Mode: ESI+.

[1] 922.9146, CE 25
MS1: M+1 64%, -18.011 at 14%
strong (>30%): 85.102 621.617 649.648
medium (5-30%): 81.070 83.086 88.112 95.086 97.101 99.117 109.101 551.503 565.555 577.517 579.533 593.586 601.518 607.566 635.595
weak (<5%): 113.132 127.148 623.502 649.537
Likely formula C59H116O5 ([M+NH4]+, ion C59H120NO5+). Confidence 0.79. Retention time: 18.1 min.
Peaks: m/z 81.070 C6H9+; m/z 83.086 C6H11+; m/z 85.102 C6H13+; m/z 95.086 C7H11+; m/z 97.101 C7H13+; m/z 99.117 C7H15+; m/z 109.101 C8H13+; m/z 113.132 C8H17+; m/z 127.148 C9H19+; m/z 565.555 C37H73O3+; m/z 593.586 C39H77O3+; m/z 621.617 C41H81O3+; m/z 649.648 C43H85O3+

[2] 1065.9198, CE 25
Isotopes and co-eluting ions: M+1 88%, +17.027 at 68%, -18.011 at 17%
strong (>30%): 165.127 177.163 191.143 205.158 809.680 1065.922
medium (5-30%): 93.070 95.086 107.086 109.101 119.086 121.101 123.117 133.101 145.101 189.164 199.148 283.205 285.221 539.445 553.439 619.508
Ion formula probably C67H126KO6+. Retention time: 17.6 min.
Peaks: m/z 93.070 C7H9+; m/z 95.086 C7H11+; m/z 107.086 C8H11+; m/z 109.101 C8H13+; m/z 119.086 C9H11+; m/z 121.101 C9H13+; m/z 123.117 C9H15+; m/z 133.101 C10H13+; m/z 145.101 C11H13+; m/z 165.127 C11H17O+; m/z 177.163 C13H21+; m/z 189.164 C14H21+; m/z 191.143 C13H19O+; m/z 199.148 C15H19+; m/z 205.158 C14H21O+; m/z 285.221 C20H29O+; m/z 619.508 C37H72KO4+; m/z 809.680 C51H94KO4+; m/z 1065.922 precursor

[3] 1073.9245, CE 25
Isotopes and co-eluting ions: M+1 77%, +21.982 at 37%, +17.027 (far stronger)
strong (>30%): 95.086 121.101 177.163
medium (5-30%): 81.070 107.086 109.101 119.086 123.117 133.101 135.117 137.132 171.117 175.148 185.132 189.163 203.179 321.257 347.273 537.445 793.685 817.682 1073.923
Fragments with one fitting formula: 171.117 C13H15+, 137.132 C10H17+, 135.117 C10H15+, 133.101 C10H13+, 123.117 C9H15+, 121.101 C9H13+, 119.086 C9H11+, 109.101 C8H13+, 107.086 C8H11+, 95.086 C7H11+, 81.070 C6H9+. Retention time: 17.7 min.

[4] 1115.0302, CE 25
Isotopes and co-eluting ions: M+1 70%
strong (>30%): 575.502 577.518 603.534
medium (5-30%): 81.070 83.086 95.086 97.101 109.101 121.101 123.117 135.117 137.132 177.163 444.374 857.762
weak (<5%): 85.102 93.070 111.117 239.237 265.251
Ion formula probably C71H136NO7+. This ion alone may not settle the call. Some main peaks are unassigned, so the spectrum may be mixed. Retention time: 17.8 min.

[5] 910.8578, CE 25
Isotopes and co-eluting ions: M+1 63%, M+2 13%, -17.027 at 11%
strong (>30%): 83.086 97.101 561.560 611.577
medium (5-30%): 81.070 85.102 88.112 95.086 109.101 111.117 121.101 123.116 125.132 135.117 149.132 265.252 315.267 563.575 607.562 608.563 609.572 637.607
Fragments with one fitting formula: 149.132 C11H17+, 135.117 C10H15+, 125.132 C9H17+, 123.116 C9H15+, 121.101 C9H13+, 111.117 C8H15+, 109.101 C8H13+, 97.101 C7H13+, 95.086 C7H11+, 88.112 C5H14N+, 85.102 C6H13+, 83.086 C6H11+, 81.070 C6H9+. Retention time: 17.6 min.

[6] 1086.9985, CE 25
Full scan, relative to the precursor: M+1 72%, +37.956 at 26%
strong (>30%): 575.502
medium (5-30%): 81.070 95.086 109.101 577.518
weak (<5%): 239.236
Ion formula probably C69H132NO7+. This ion alone may not settle the call. Some main peaks are unassigned, so the spectrum may be mixed. Retention time: 17.6 min.

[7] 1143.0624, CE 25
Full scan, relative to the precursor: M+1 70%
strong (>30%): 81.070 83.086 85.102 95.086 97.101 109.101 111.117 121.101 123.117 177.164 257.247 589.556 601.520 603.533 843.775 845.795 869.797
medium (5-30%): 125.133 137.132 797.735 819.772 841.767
Fragments with one fitting formula: 137.132 C10H17+, 125.133 C9H17+, 123.117 C9H15+, 121.101 C9H13+, 111.117 C8H15+, 109.101 C8H13+, 97.101 C7H13+, 95.086 C7H11+, 85.102 C6H13+, 83.086 C6H11+, 81.070 C6H9+. Retention time: 17.8 min.

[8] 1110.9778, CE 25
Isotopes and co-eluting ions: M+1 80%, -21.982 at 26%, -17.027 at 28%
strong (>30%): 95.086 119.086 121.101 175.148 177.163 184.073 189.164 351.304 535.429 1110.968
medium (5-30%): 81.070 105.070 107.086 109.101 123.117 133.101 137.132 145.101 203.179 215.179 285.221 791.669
Fragments with one fitting formula: 145.101 C11H13+, 137.132 C10H17+, 133.101 C10H13+, 123.117 C9H15+, 121.101 C9H13+, 119.086 C9H11+, 109.101 C8H13+, 107.086 C8H11+, 105.070 C8H9+, 95.086 C7H11+, 81.070 C6H9+. Retention time: 17.6 min.

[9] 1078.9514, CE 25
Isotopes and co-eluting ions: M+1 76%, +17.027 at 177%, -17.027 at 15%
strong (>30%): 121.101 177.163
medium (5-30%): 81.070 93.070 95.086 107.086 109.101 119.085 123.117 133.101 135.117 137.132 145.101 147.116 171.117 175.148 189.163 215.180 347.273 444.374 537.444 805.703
Fragments with one fitting formula: 171.117 C13H15+, 147.116 C11H15+, 145.101 C11H13+, 137.132 C10H17+, 135.117 C10H15+, 133.101 C10H13+, 123.117 C9H15+, 121.101 C9H13+, 119.085 C9H11+, 109.101 C8H13+, 107.086 C8H11+, 95.086 C7H11+, 93.070 C7H9+, 81.070 C6H9+. Retention time: 17.8 min.

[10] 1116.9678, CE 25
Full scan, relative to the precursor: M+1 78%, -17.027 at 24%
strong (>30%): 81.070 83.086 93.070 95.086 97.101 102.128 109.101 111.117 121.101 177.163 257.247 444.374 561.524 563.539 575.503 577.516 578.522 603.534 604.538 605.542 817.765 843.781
Fragments with one fitting formula: 121.101 C9H13+, 111.117 C8H15+, 109.101 C8H13+, 102.128 C6H16N+, 97.101 C7H13+, 95.086 C7H11+, 93.070 C7H9+, 83.086 C6H11+, 81.070 C6H9+. Retention time: 17.8 min.

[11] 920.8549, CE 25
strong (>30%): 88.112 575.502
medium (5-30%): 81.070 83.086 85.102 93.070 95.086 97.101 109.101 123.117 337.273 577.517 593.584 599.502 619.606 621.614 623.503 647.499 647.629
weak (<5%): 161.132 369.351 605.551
Fragments with one fitting formula: 123.117 C9H15+, 109.101 C8H13+, 97.101 C7H13+, 95.086 C7H11+, 93.070 C7H9+, 88.112 C5H14N+, 85.102 C6H13+, 83.086 C6H11+, 81.070 C6H9+. The spectrum may be mixed. Retention time: 18.1 min.

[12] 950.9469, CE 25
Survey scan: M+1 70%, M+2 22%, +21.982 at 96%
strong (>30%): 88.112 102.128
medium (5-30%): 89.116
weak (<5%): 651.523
Fragments with one fitting formula: 102.128 C6H16N+, 88.112 C5H14N+. Retention time: 17.8 min.

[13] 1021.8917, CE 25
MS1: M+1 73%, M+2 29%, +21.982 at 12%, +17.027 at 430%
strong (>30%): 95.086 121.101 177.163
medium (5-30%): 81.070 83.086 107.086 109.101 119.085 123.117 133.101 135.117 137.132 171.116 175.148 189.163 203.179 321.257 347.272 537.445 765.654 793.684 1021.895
Fragments with one fitting formula: 171.116 C13H15+, 137.132 C10H17+, 135.117 C10H15+, 133.101 C10H13+, 123.117 C9H15+, 121.101 C9H13+, 119.085 C9H11+, 109.101 C8H13+, 107.086 C8H11+, 95.086 C7H11+, 83.086 C6H11+, 81.070 C6H9+. Retention time: 17.7 min.

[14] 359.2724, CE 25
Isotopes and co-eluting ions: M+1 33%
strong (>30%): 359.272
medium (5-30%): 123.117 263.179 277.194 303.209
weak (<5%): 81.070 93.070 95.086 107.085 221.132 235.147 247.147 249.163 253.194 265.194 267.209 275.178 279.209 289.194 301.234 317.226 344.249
Losses from the precursor: C3H6 to 317.226. Fragments with one fitting formula: 123.117 C9H15+, 107.085 C8H11+, 95.086 C7H11+, 93.070 C7H9+, 81.070 C6H9+. Retention time: 17.9 min.

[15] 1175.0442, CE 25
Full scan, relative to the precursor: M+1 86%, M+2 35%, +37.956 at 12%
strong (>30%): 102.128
Ion formula probably C73H140NO9+. This ion alone may not settle the call. Confidence 0.50. Retention time: 17.7 min.
Peaks: m/z 102.128 C6H16N+

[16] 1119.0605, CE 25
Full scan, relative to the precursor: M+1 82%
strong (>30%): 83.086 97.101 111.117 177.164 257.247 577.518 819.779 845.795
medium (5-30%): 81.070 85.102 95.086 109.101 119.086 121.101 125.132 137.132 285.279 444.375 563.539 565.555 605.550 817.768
Fragments with one fitting formula: 137.132 C10H17+, 125.132 C9H17+, 121.101 C9H13+, 119.086 C9H11+, 111.117 C8H15+, 109.101 C8H13+, 97.101 C7H13+, 95.086 C7H11+, 85.102 C6H13+, 83.086 C6H11+, 81.070 C6H9+. Retention time: 18.0 min.

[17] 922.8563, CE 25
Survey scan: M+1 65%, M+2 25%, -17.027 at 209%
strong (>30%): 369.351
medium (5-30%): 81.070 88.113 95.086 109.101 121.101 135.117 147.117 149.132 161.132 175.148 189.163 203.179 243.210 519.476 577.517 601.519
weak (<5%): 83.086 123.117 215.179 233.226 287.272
Fragments with one fitting formula: 161.132 C12H17+, 149.132 C11H17+, 147.117 C11H15+, 135.117 C10H15+, 121.101 C9H13+, 109.101 C8H13+, 95.086 C7H11+, 88.113 C5H14N+, 81.070 C6H9+. Retention time: 17.8 min.

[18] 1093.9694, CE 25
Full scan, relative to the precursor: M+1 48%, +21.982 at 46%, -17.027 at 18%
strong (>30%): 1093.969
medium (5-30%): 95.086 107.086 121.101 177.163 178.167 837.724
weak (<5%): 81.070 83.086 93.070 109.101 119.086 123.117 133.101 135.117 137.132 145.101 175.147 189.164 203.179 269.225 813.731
Fragments with one fitting formula: 145.101 C11H13+, 137.132 C10H17+, 135.117 C10H15+, 133.101 C10H13+, 123.117 C9H15+, 121.101 C9H13+, 119.086 C9H11+, 109.101 C8H13+, 107.086 C8H11+, 95.086 C7H11+, 93.070 C7H9+, 83.086 C6H11+, 81.070 C6H9+. Retention time: 17.7 min.

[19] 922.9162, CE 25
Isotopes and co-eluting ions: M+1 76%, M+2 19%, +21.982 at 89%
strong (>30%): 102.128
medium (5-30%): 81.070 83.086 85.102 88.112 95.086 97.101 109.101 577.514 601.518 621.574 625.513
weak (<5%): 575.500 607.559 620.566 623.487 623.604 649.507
Fragments with one fitting formula: 109.101 C8H13+, 102.128 C6H16N+, 97.101 C7H13+, 95.086 C7H11+, 88.112 C5H14N+, 85.102 C6H13+, 83.086 C6H11+, 81.070 C6H9+. Retention time: 17.5 min.

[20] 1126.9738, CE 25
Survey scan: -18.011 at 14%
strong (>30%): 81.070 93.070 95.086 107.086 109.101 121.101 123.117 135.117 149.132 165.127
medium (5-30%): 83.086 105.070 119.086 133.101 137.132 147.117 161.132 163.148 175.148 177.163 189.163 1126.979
Fragments with one fitting formula: 163.148 C12H19+, 161.132 C12H17+, 149.132 C11H17+, 147.117 C11H15+, 137.132 C10H17+, 135.117 C10H15+, 133.101 C10H13+, 123.117 C9H15+, 121.101 C9H13+, 119.086 C9H11+, 109.101 C8H13+, 107.086 C8H11+, 105.070 C8H9+, 95.086 C7H11+, 93.070 C7H9+, 83.086 C6H11+, 81.070 C6H9+. Retention time: 17.6 min.

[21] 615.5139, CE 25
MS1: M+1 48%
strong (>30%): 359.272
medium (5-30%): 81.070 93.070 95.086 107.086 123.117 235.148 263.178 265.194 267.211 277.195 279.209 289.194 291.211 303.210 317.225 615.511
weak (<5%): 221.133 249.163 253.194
Fragments with one fitting formula: 123.117 C9H15+, 107.086 C8H11+, 95.086 C7H11+, 93.070 C7H9+, 81.070 C6H9+. Retention time: 17.9 min.

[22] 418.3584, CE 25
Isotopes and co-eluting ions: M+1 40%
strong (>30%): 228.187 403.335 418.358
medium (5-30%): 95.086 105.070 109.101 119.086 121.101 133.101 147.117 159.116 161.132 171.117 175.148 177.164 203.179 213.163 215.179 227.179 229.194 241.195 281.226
Fragments with one fitting formula: 171.117 C13H15+, 161.132 C12H17+, 159.116 C12H15+, 147.117 C11H15+, 133.101 C10H13+, 121.101 C9H13+, 119.086 C9H11+, 109.101 C8H13+, 105.070 C8H9+, 95.086 C7H11+. Retention time: 18.0 min.

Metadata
Source: Mus musculus
MS platform: Thermo Q Exactive Plus Orbitrap
Genotype: wild type
Treatment: 24 h fasting then N-acetylcysteine
Method: positive mode, reversed phase C18
Time: 3 h NAC
Material: liver
Sample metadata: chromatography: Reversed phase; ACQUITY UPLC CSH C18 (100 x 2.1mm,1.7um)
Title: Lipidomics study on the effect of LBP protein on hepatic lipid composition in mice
